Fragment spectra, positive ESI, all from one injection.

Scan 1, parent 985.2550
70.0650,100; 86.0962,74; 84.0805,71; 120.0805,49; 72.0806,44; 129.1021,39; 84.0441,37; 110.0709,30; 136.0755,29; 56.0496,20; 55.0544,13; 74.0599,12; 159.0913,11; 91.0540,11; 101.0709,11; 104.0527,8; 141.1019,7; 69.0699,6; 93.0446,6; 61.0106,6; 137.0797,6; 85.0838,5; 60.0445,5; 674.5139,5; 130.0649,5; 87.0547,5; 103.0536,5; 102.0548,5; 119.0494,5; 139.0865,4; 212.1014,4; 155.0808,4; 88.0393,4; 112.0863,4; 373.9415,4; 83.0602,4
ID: Fragments with one fitting formula: 159.0913 C10H11N2+, 141.1019 C7H13N2O+, 136.0755 C8H10NO+, 130.0649 C9H8N+, 129.1021 C6H13N2O+, 120.0805 C8H10N+, 110.0709 C5H8N3+, 101.0709 C4H9N2O+, 93.0446 C5H5N2+, 91.0540 C7H7+, 86.0962 C5H12N+, 84.0805 C5H10N+, 84.0441 C4H6NO+, 74.0599 C3H8NO+, 72.0806 C4H10N+, 70.0650 C4H8N+, 69.0699 C5H9+, 60.0445 C2H6NO+, 56.0496 C3H6N+, 55.0544 C4H7+. Commonly read as 136.0755 (tyrosine immonium), 120.0805 (phenylalanine immonium), 110.0709 (histidine immonium), though other structures fit. Observed at 327 s.

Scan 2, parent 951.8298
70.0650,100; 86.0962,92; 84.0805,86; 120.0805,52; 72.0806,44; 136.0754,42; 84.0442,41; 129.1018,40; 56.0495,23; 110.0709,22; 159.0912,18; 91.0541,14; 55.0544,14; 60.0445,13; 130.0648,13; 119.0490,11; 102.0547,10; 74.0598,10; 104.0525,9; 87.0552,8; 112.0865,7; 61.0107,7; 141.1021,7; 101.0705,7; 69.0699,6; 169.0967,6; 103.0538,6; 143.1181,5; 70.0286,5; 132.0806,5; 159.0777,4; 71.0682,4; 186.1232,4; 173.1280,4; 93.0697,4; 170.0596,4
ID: Fragments with one fitting formula: 159.0912 C10H11N2+, 141.1021 C7H13N2O+, 136.0754 C8H10NO+, 130.0648 C9H8N+, 120.0805 C8H10N+, 112.0865 C5H10N3+, 110.0709 C5H8N3+, 103.0538 C8H7+, 102.0547 C4H8NO2+, 101.0705 C4H9N2O+, 91.0541 C7H7+, 87.0552 C3H7N2O+, 86.0962 C5H12N+, 84.0805 C5H10N+, 84.0442 C4H6NO+, 74.0598 C3H8NO+, 72.0806 C4H10N+, 70.0650 C4H8N+, 69.0699 C5H9+, 60.0445 C2H6NO+, 56.0495 C3H6N+, 55.0544 C4H7+. Commonly read as 159.0912 (tryptophan immonium), 136.0754 (tyrosine immonium), 120.0805 (phenylalanine immonium), though other structures fit. Observed at 328 s.

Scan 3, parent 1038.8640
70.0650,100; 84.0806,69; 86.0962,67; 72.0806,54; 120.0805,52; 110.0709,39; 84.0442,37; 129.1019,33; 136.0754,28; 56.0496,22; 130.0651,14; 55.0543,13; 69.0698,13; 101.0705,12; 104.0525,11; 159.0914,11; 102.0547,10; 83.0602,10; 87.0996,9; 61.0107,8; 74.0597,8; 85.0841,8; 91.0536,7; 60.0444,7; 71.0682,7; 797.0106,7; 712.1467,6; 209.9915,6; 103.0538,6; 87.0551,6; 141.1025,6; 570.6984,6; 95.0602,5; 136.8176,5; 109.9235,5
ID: Fragments with one fitting formula: 159.0914 C10H11N2+, 141.1025 C7H13N2O+, 136.0754 C8H10NO+, 130.0651 C9H8N+, 129.1019 C6H13N2O+, 120.0805 C8H10N+, 110.0709 C5H8N3+, 103.0538 C8H7+, 102.0547 C4H8NO2+, 101.0705 C4H9N2O+, 95.0602 C5H7N2+, 91.0536 C7H7+, 87.0551 C3H7N2O+, 86.0962 C5H12N+, 84.0806 C5H10N+, 84.0442 C4H6NO+, 83.0602 C4H7N2+, 74.0597 C3H8NO+, 72.0806 C4H10N+, 70.0650 C4H8N+, 69.0698 C5H9+, 60.0444 C2H6NO+, 56.0496 C3H6N+, 55.0543 C4H7+. Commonly read as 136.0754 (tyrosine immonium), 120.0805 (phenylalanine immonium), 110.0709 (histidine immonium), though other structures fit. Observed at 325 s.

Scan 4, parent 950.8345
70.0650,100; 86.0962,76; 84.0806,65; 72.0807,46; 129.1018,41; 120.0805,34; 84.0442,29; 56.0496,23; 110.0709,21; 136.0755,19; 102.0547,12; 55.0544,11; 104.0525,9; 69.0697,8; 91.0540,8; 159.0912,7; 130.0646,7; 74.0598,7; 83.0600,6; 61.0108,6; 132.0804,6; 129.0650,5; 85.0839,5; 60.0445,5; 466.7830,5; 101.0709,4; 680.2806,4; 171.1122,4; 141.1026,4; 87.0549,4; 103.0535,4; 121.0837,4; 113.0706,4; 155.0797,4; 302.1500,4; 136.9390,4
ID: Fragments with one fitting formula: 159.0912 C10H11N2+, 136.0755 C8H10NO+, 132.0804 C9H10N+, 130.0646 C9H8N+, 129.0650 C5H9N2O2+, 120.0805 C8H10N+, 110.0709 C5H8N3+, 102.0547 C4H8NO2+, 91.0540 C7H7+, 86.0962 C5H12N+, 84.0806 C5H10N+, 84.0442 C4H6NO+, 83.0600 C4H7N2+, 74.0598 C3H8NO+, 72.0807 C4H10N+, 70.0650 C4H8N+, 69.0697 C5H9+, 56.0496 C3H6N+, 55.0544 C4H7+. Commonly read as 136.0755 (tyrosine immonium), 120.0805 (phenylalanine immonium), 110.0709 (histidine immonium), though other structures fit. Observed at 322 s.

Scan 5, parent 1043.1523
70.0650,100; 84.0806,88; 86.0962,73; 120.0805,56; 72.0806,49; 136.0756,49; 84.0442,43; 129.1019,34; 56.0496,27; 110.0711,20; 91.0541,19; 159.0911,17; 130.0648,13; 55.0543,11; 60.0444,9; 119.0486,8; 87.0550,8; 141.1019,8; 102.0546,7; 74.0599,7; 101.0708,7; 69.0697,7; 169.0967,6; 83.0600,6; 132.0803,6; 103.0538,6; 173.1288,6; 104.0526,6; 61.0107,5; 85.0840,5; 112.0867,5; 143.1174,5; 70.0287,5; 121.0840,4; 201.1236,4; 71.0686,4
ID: Fragments with one fitting formula: 159.0911 C10H11N2+, 141.1019 C7H13N2O+, 136.0756 C8H10NO+, 132.0803 C9H10N+, 130.0648 C9H8N+, 129.1019 C6H13N2O+, 120.0805 C8H10N+, 110.0711 C5H8N3+, 103.0538 C8H7+, 102.0546 C4H8NO2+, 101.0708 C4H9N2O+, 91.0541 C7H7+, 87.0550 C3H7N2O+, 86.0962 C5H12N+, 84.0806 C5H10N+, 84.0442 C4H6NO+, 83.0600 C4H7N2+, 74.0599 C3H8NO+, 72.0806 C4H10N+, 70.0650 C4H8N+, 69.0697 C5H9+, 60.0444 C2H6NO+, 56.0496 C3H6N+, 55.0543 C4H7+. Commonly read as 159.0911 (tryptophan immonium), 136.0756 (tyrosine immonium), 120.0805 (phenylalanine immonium), though other structures fit. Observed at 327 s.

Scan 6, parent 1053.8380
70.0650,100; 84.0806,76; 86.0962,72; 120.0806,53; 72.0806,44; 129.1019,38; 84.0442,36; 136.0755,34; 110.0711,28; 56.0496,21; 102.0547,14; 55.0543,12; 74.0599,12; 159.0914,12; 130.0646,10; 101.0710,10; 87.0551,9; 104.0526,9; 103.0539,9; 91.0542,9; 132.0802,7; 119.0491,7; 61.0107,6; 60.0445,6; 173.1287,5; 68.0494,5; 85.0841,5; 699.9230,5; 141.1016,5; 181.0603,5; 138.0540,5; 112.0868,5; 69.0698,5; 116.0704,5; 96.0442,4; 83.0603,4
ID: Fragments with one fitting formula: 159.0914 C10H11N2+, 136.0755 C8H10NO+, 132.0802 C9H10N+, 130.0646 C9H8N+, 129.1019 C6H13N2O+, 120.0806 C8H10N+, 110.0711 C5H8N3+, 103.0539 C8H7+, 102.0547 C4H8NO2+, 101.0710 C4H9N2O+, 91.0542 C7H7+, 87.0551 C3H7N2O+, 86.0962 C5H12N+, 84.0806 C5H10N+, 84.0442 C4H6NO+, 74.0599 C3H8NO+, 72.0806 C4H10N+, 70.0650 C4H8N+, 68.0494 C4H6N+, 60.0445 C2H6NO+, 56.0496 C3H6N+, 55.0543 C4H7+. Commonly read as 136.0755 (tyrosine immonium), 120.0806 (phenylalanine immonium), 110.0711 (histidine immonium), though other structures fit. Observed at 322 s.

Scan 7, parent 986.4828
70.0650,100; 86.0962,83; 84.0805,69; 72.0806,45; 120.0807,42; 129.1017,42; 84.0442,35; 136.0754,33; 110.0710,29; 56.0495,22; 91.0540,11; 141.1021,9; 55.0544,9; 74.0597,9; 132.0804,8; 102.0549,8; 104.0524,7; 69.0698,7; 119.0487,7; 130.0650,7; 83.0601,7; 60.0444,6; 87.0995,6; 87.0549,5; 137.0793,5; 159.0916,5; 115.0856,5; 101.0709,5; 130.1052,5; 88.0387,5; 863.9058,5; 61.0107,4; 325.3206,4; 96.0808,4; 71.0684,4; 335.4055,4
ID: Fragments with one fitting formula: 159.0916 C10H11N2+, 141.1021 C7H13N2O+, 136.0754 C8H10NO+, 132.0804 C9H10N+, 130.0650 C9H8N+, 120.0807 C8H10N+, 115.0856 C5H11N2O+, 110.0710 C5H8N3+, 102.0549 C4H8NO2+, 101.0709 C4H9N2O+, 91.0540 C7H7+, 87.0549 C3H7N2O+, 86.0962 C5H12N+, 84.0805 C5H10N+, 84.0442 C4H6NO+, 83.0601 C4H7N2+, 74.0597 C3H8NO+, 72.0806 C4H10N+, 70.0650 C4H8N+, 69.0698 C5H9+, 60.0444 C2H6NO+, 56.0495 C3H6N+, 55.0544 C4H7+. Commonly read as 136.0754 (tyrosine immonium), 120.0807 (phenylalanine immonium), 110.0710 (histidine immonium), though other structures fit. Observed at 326 s.

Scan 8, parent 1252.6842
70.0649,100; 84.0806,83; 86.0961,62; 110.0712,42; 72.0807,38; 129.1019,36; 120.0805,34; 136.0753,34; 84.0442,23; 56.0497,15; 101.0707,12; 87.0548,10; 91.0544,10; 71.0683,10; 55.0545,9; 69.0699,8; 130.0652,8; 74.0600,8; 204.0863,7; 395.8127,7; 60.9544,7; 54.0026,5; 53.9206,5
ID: Fragments with one fitting formula: 136.0753 C8H10NO+, 130.0652 C9H8N+, 129.1019 C6H13N2O+, 120.0805 C8H10N+, 101.0707 C4H9N2O+, 91.0544 C7H7+, 87.0548 C3H7N2O+, 86.0961 C5H12N+, 84.0806 C5H10N+, 84.0442 C4H6NO+, 74.0600 C3H8NO+, 72.0807 C4H10N+, 70.0649 C4H8N+, 69.0699 C5H9+, 56.0497 C3H6N+, 55.0545 C4H7+. Commonly read as 136.0753 (tyrosine immonium), 120.0805 (phenylalanine immonium), 86.0961 (leucine or isoleucine immonium), though other structures fit. Observed at 325 s.

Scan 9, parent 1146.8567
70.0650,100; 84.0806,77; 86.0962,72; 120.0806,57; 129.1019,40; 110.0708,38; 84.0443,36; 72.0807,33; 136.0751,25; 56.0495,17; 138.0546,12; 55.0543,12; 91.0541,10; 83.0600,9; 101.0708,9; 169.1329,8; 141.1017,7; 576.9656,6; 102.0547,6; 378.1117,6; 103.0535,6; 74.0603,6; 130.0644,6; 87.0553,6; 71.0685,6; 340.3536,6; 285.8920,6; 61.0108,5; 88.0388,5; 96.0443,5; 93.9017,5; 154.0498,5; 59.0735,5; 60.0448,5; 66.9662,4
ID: Fragments with one fitting formula: 154.0498 C7H8NO3+, 138.0546 C7H8NO2+, 130.0644 C9H8N+, 129.1019 C6H13N2O+, 120.0806 C8H10N+, 110.0708 C5H8N3+, 103.0535 C8H7+, 102.0547 C4H8NO2+, 101.0708 C4H9N2O+, 96.0443 C5H6NO+, 91.0541 C7H7+, 88.0388 C3H6NO2+, 87.0553 C3H7N2O+, 86.0962 C5H12N+, 84.0806 C5H10N+, 84.0443 C4H6NO+, 83.0600 C4H7N2+, 74.0603 C3H8NO+, 72.0807 C4H10N+, 70.0650 C4H8N+, 56.0495 C3H6N+, 55.0543 C4H7+. Commonly read as 120.0806 (phenylalanine immonium), 110.0708 (histidine immonium), 86.0962 (leucine or isoleucine immonium), though other structures fit. Observed at 322 s.

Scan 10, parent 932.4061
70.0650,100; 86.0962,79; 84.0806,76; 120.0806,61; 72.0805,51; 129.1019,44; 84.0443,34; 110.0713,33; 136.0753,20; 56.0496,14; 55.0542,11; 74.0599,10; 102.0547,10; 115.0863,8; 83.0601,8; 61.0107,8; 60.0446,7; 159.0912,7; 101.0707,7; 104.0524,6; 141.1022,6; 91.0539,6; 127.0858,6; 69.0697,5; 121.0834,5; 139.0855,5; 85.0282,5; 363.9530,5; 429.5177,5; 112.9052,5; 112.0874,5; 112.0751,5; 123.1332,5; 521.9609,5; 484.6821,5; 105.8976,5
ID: Fragments with one fitting formula: 159.0912 C10H11N2+, 141.1022 C7H13N2O+, 129.1019 C6H13N2O+, 120.0806 C8H10N+, 115.0863 C5H11N2O+, 102.0547 C4H8NO2+, 101.0707 C4H9N2O+, 91.0539 C7H7+, 86.0962 C5H12N+, 85.0282 C4H5O2+, 84.0806 C5H10N+, 84.0443 C4H6NO+, 83.0601 C4H7N2+, 74.0599 C3H8NO+, 72.0805 C4H10N+, 70.0650 C4H8N+, 69.0697 C5H9+, 60.0446 C2H6NO+, 56.0496 C3H6N+, 55.0542 C4H7+. Commonly read as 120.0806 (phenylalanine immonium), 86.0962 (leucine or isoleucine immonium), 84.0806 (lysine or pipecolate immonium), though other structures fit. Observed at 325 s.

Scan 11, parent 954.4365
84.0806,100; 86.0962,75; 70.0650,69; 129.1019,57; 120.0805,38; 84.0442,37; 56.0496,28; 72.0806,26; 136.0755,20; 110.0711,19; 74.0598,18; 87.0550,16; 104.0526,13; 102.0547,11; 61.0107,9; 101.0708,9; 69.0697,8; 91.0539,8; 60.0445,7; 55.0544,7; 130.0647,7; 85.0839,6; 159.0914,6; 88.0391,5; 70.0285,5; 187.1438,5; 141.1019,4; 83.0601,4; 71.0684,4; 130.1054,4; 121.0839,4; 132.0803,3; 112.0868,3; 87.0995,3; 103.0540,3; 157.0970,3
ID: Fragments with one fitting formula: 159.0914 C10H11N2+, 136.0755 C8H10NO+, 130.0647 C9H8N+, 129.1019 C6H13N2O+, 120.0805 C8H10N+, 110.0711 C5H8N3+, 102.0547 C4H8NO2+, 101.0708 C4H9N2O+, 91.0539 C7H7+, 88.0391 C3H6NO2+, 87.0550 C3H7N2O+, 86.0962 C5H12N+, 84.0806 C5H10N+, 84.0442 C4H6NO+, 74.0598 C3H8NO+, 72.0806 C4H10N+, 70.0650 C4H8N+, 70.0285 C3H4NO+, 69.0697 C5H9+, 60.0445 C2H6NO+, 56.0496 C3H6N+, 55.0544 C4H7+. Commonly read as 136.0755 (tyrosine immonium), 120.0805 (phenylalanine immonium), 110.0711 (histidine immonium), though other structures fit. Observed at 325 s.

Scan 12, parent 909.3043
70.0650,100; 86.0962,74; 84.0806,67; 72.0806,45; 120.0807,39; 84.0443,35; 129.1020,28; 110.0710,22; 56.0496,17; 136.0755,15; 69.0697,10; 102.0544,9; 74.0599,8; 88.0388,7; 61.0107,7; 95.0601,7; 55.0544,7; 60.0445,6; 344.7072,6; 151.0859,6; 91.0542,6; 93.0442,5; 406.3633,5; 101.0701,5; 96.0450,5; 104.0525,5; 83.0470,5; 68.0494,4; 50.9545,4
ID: Fragments with one fitting formula: 136.0755 C8H10NO+, 129.1020 C6H13N2O+, 120.0807 C8H10N+, 110.0710 C5H8N3+, 102.0544 C4H8NO2+, 101.0701 C4H9N2O+, 96.0450 C5H6NO+, 95.0601 C5H7N2+, 93.0442 C5H5N2+, 91.0542 C7H7+, 88.0388 C3H6NO2+, 86.0962 C5H12N+, 84.0806 C5H10N+, 84.0443 C4H6NO+, 74.0599 C3H8NO+, 72.0806 C4H10N+, 70.0650 C4H8N+, 69.0697 C5H9+, 60.0445 C2H6NO+, 56.0496 C3H6N+, 55.0544 C4H7+. Commonly read as 120.0807 (phenylalanine immonium), 110.0710 (histidine immonium), 86.0962 (leucine or isoleucine immonium), though other structures fit. Observed at 329 s.

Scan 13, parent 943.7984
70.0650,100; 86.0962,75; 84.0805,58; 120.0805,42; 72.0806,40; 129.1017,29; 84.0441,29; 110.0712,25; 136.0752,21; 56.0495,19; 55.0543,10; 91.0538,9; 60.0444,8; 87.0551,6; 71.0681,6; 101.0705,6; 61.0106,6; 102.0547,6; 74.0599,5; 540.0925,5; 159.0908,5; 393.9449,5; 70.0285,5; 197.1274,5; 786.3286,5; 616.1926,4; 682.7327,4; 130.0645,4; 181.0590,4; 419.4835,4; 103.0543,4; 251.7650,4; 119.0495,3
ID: Fragments with one fitting formula: 159.0908 C10H11N2+, 120.0805 C8H10N+, 102.0547 C4H8NO2+, 101.0705 C4H9N2O+, 91.0538 C7H7+, 87.0551 C3H7N2O+, 86.0962 C5H12N+, 84.0805 C5H10N+, 84.0441 C4H6NO+, 74.0599 C3H8NO+, 72.0806 C4H10N+, 70.0650 C4H8N+, 60.0444 C2H6NO+, 56.0495 C3H6N+, 55.0543 C4H7+. Commonly read as 120.0805 (phenylalanine immonium), 86.0962 (leucine or isoleucine immonium), 84.0805 (lysine or pipecolate immonium), though other structures fit. Observed at 327 s.

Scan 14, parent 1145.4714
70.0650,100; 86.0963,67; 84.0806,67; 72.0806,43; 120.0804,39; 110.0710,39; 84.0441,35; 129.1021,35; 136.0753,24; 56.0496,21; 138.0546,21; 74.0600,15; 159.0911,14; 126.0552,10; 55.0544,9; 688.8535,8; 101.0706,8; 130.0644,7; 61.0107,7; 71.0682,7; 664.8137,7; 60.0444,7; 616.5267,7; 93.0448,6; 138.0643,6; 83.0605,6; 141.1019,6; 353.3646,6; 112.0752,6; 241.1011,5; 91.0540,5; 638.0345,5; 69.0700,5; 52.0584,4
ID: Fragments with one fitting formula: 159.0911 C10H11N2+, 141.1019 C7H13N2O+, 138.0546 C7H8NO2+, 136.0753 C8H10NO+, 130.0644 C9H8N+, 129.1021 C6H13N2O+, 126.0552 C6H8NO2+, 120.0804 C8H10N+, 110.0710 C5H8N3+, 101.0706 C4H9N2O+, 93.0448 C5H5N2+, 91.0540 C7H7+, 86.0963 C5H12N+, 84.0806 C5H10N+, 84.0441 C4H6NO+, 83.0605 C4H7N2+, 74.0600 C3H8NO+, 72.0806 C4H10N+, 70.0650 C4H8N+, 60.0444 C2H6NO+, 56.0496 C3H6N+, 55.0544 C4H7+. Commonly read as 136.0753 (tyrosine immonium), 120.0804 (phenylalanine immonium), 110.0710 (histidine immonium), though other structures fit. Observed at 321 s.

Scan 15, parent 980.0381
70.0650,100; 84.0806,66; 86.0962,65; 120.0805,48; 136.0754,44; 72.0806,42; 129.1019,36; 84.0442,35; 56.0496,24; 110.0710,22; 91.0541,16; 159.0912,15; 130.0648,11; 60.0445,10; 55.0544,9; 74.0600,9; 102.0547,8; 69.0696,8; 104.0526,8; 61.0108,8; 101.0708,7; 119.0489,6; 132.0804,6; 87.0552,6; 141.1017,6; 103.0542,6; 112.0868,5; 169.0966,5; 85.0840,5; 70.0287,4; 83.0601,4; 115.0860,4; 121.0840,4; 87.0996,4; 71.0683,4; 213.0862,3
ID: Fragments with one fitting formula: 159.0912 C10H11N2+, 136.0754 C8H10NO+, 132.0804 C9H10N+, 130.0648 C9H8N+, 129.1019 C6H13N2O+, 120.0805 C8H10N+, 112.0868 C5H10N3+, 110.0710 C5H8N3+, 103.0542 C8H7+, 102.0547 C4H8NO2+, 101.0708 C4H9N2O+, 91.0541 C7H7+, 87.0552 C3H7N2O+, 86.0962 C5H12N+, 84.0806 C5H10N+, 84.0442 C4H6NO+, 74.0600 C3H8NO+, 72.0806 C4H10N+, 70.0650 C4H8N+, 69.0696 C5H9+, 60.0445 C2H6NO+, 56.0496 C3H6N+, 55.0544 C4H7+. Commonly read as 159.0912 (tryptophan immonium), 136.0754 (tyrosine immonium), 120.0805 (phenylalanine immonium), though other structures fit. Observed at 330 s.

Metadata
Source: Mus musculus
Instrument: Q Exactive
Study design: Fecal metabolomes of mice made hyperglycemic with streptozotocin or given a sham vehicle, then treated with antibiotic. The study asks how hyperglycemia affects gut metabolome resilience to antibiotic treatment.
Strain: C57BL/6J
Method: Q Exactive
Material: feces
Dataset: Hyperglycemic Gut Antibiotic Resilience
MassIVE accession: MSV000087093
